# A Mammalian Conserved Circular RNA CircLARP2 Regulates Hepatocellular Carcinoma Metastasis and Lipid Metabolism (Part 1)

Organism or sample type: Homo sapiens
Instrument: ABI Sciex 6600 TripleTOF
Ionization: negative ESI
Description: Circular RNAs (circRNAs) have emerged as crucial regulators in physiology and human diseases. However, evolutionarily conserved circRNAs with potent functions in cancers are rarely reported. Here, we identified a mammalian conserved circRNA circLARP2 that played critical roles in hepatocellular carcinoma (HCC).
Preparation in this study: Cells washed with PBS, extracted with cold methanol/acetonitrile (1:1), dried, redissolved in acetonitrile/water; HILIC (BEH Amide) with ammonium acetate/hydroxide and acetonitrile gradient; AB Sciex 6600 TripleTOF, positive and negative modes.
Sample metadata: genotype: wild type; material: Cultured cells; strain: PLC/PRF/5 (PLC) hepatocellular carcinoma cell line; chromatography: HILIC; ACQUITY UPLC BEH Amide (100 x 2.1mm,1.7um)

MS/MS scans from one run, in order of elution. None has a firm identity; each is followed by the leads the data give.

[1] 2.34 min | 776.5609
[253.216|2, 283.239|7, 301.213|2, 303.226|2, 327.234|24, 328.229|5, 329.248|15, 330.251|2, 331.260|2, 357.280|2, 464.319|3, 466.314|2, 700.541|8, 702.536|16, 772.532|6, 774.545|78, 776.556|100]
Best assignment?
Ion formula probably C45H79NO7P-.

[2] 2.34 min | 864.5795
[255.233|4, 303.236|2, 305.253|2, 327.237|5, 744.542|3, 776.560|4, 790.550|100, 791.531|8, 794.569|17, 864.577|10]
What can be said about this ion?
Probably PC 38:6, C46H80NO8P, as [M+CH3COO]-. (p = 0.80).
Fragment ions: 794.569 C45H81NO8P- loss of C3H2O2 | 864.577 precursor

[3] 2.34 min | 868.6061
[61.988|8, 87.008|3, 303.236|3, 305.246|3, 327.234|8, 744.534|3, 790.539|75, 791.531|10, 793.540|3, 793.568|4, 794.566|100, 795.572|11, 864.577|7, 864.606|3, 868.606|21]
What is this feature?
Probably PC 38:4, C46H84NO8P, as [M+CH3COO]-. (p = 0.75).
Fragment ions: 327.234 C22H31O2- | 790.539 C45H77NO8P- loss of C3H10O2 | 794.566 C45H81NO8P- loss of C3H6O2 | 868.606 precursor
